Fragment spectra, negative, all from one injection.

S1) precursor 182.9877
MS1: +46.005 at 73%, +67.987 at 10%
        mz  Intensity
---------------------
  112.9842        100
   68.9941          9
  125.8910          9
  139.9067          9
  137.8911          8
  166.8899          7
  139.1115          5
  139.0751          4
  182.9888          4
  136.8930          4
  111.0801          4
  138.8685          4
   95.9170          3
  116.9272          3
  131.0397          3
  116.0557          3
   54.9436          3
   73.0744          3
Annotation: Reads as inorganic or metal-containing ion. Elutes at 1034 s. Collision energy 21.5.

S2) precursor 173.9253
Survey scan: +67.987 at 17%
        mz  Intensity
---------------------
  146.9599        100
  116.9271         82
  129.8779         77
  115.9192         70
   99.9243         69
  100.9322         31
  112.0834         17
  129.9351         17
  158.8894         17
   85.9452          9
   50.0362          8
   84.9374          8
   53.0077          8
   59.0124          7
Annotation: Reads as inorganic or metal-containing ion. Elutes at 1032 s. Collision energy 21.5.

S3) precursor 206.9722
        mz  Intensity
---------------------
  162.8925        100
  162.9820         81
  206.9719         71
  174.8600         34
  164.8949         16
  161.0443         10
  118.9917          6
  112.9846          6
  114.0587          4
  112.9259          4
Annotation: Reads as inorganic or metal-containing ion. The spectrum may be mixed. Elutes at 1033 s. Collision energy 21.5.

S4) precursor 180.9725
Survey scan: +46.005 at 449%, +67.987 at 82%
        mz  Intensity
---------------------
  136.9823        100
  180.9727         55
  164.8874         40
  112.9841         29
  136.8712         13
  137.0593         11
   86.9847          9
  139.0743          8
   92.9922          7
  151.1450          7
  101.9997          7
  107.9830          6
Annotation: Reads as inorganic or metal-containing ion. Elutes at 1034 s. Collision energy 21.5.

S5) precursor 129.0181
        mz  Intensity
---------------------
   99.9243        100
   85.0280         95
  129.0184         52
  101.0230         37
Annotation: Reads as inorganic or metal-containing ion. This scan alone may not settle the call. The spectrum may be mixed. Elutes at 1040 s. Collision energy 21.5.

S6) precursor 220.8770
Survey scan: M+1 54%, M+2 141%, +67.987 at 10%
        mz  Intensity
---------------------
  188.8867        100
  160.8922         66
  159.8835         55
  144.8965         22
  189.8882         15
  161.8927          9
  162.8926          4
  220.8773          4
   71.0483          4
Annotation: Reads as inorganic or metal-containing ion. Elutes at 1030 s. Collision energy 21.5.

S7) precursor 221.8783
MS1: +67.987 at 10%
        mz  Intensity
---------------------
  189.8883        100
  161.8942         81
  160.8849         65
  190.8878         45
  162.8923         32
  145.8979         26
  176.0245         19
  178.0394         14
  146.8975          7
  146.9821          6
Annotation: Reads as inorganic or metal-containing ion. Elutes at 1029 s. Collision energy 21.5.

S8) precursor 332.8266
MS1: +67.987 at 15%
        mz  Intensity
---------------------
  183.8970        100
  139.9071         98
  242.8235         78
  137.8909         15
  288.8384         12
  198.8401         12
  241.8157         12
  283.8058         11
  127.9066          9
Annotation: Reads as inorganic or metal-containing ion. Elutes at 1031 s. Collision energy 21.5.

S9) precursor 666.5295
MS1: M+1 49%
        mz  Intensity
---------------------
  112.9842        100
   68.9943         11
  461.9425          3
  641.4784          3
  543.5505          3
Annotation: Reads as inorganic or metal-containing ion. Elutes at 1033 s. Collision energy 21.5.

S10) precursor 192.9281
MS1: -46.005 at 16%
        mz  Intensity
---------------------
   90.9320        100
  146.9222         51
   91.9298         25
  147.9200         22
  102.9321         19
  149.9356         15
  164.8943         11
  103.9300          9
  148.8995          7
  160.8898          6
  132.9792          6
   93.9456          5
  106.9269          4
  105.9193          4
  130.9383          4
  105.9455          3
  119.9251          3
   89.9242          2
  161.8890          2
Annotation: Reads as inorganic or metal-containing ion. Elutes at 1035 s. Collision energy 21.5.

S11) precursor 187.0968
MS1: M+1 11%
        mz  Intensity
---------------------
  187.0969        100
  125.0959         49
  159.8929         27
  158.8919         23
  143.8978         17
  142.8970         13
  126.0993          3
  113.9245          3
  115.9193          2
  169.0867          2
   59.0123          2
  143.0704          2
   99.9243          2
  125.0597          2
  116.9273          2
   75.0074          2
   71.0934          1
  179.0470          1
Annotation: Reads as inorganic or metal-containing ion. This scan alone may not settle the call. Elutes at 1040 s. Collision energy 21.5.

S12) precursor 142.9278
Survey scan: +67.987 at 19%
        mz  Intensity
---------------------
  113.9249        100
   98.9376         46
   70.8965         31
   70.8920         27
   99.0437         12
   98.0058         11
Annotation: Reads as inorganic or metal-containing ion. Elutes at 1033 s. Collision energy 21.5.

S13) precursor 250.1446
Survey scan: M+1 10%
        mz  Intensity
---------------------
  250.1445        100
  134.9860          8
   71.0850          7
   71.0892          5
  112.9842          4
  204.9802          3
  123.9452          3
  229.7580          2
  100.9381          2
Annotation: Reads as inorganic or metal-containing ion. This scan alone may not settle the call. Elutes at 1036 s. Collision energy 21.5.

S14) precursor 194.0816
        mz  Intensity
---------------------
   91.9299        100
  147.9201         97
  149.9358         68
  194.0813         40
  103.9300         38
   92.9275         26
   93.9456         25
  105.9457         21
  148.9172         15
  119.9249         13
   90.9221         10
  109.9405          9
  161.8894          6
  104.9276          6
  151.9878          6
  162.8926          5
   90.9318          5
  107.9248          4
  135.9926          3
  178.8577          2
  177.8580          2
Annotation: Reads as inorganic or metal-containing ion. The spectrum may be mixed. Elutes at 1037 s. Collision energy 21.5.

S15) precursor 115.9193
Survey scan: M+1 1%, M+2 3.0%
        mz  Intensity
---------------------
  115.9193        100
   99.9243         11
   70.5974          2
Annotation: Reads as inorganic or metal-containing ion. This scan alone may not settle the call. Elutes at 1035 s. Collision energy 21.5.

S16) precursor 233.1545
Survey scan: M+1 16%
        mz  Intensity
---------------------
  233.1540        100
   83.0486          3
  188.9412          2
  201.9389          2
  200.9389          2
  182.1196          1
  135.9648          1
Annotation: Reads as inorganic or metal-containing ion. This scan alone may not settle the call. Elutes at 1040 s. Collision energy 21.5.

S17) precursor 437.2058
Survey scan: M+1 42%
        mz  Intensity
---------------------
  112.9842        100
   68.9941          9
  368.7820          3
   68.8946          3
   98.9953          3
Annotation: Best ion formula, uncertain: C23H30N2NaO5-. Another ion of the same compound would help confirm this. Elutes at 1039 s. Collision energy 21.5.

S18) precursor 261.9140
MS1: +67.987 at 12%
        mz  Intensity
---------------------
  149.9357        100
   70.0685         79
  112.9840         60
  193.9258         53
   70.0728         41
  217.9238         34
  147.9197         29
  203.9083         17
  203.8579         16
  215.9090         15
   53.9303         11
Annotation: Reads as inorganic or metal-containing ion. Elutes at 1036 s. Collision energy 21.5.

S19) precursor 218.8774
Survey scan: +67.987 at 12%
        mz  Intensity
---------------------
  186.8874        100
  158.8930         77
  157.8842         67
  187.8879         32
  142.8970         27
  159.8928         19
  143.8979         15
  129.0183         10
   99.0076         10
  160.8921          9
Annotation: Reads as inorganic or metal-containing ion. Elutes at 1029 s. Collision energy 21.5.

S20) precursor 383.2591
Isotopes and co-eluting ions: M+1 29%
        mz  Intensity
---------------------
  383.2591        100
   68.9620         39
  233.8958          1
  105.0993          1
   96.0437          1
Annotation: Best ion formula, uncertain: C25H35O3-. This scan alone may not settle the call. Elutes at 1032 s. Collision energy 21.5.

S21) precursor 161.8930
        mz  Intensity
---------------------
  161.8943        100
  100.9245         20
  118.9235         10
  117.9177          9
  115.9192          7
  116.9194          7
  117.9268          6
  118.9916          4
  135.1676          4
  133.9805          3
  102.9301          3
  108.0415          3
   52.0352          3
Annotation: Reads as inorganic or metal-containing ion. The spectrum may be mixed. Elutes at 1039 s. Collision energy 21.5.

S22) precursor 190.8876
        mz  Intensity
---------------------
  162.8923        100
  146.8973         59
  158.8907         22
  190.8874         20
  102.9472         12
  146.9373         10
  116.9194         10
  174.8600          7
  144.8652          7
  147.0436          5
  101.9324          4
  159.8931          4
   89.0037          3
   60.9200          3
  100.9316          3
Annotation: Reads as inorganic or metal-containing ion. Elutes at 1032 s. Collision energy 21.5.

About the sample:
Species: Solanum lycopersicum
Mass spectrometer: Thermo Q Exactive Plus Orbitrap
This injection: method: C30 reversed phase, negative mode; material: roots; treatment: hypoxia (48 h waterlogging); strain: Moneymaker; extract: isopropanol/chloroform/methanol lipid extraction; chromatography: Reversed phase; Thermo Accucore C30 (150 x 2.1mm,2.6um)
Dataset: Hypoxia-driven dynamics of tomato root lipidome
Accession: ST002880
